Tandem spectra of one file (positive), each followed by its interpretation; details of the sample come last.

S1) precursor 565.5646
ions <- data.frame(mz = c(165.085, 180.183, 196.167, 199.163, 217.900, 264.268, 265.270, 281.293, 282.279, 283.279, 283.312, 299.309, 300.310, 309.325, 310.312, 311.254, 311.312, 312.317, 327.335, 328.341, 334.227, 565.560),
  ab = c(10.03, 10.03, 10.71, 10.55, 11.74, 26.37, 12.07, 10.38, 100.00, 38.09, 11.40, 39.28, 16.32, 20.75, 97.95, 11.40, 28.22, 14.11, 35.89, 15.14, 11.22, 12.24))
Tentatively N-[2-(hexadecanoylamino)ethyl]octadecanamide, CCCCCCCCCCCCCCCCCC(=O)NCCNC(=O)CCCCCCCCCCCCCCC or a related isomer (C36H72N2O2, [M+H]+). A better scan would help confirm this. RT = 10.8 min.
Candidates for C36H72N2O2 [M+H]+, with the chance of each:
  N-[2-(hexadecanoylamino)ethyl]octadecanamide, CCCCCCCCCCCCCCCCCC(=O)NCCNC(=O)CCCCCCCCCCCCCCC, p=0.69
  not listed, p=0.31
Fragment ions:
  565.560 C36H73N2O2+ precursor
  327.335 C20H43N2O+
  310.312 C20H40NO+
  309.325 C20H41N2+
  283.312 C18H39N2+
  282.279 C18H36NO+
  281.293 C18H37N2+
  264.268 C18H34N+

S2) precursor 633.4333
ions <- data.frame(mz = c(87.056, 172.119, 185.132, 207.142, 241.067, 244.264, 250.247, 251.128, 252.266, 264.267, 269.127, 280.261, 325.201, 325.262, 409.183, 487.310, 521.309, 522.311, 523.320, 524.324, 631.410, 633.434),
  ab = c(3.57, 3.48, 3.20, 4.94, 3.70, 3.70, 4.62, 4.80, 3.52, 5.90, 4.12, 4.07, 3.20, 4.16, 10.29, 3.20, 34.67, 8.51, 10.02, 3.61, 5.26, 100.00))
Fragments with one fitting formula: 87.056 C3H7N2O+. RT = 10.8 min

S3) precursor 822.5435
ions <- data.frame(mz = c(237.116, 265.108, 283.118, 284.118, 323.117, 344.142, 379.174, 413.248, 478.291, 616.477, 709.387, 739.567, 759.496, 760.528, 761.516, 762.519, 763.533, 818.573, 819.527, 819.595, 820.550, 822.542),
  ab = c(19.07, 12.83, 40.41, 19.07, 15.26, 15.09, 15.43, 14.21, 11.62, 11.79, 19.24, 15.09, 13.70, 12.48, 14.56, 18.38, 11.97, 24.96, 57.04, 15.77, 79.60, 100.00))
Losses from the precursor: C2H4O2 to 762.519. RT = 10.8 min

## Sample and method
Study organism: Homo sapiens
Mass spectrometer: maXis
Study design: Cystic fibrosis bacterial and fungal isolates were grown in artificial sputum medium in plate format and profiled by LC-MS/MS. The design is a collection of isolates with blanks and mixed-culture controls, not a designed comparison.
Preparation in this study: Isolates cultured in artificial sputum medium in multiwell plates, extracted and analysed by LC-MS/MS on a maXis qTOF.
Material: culture
Medium: artificial sputum medium
Data set: CF Strains ASM Media
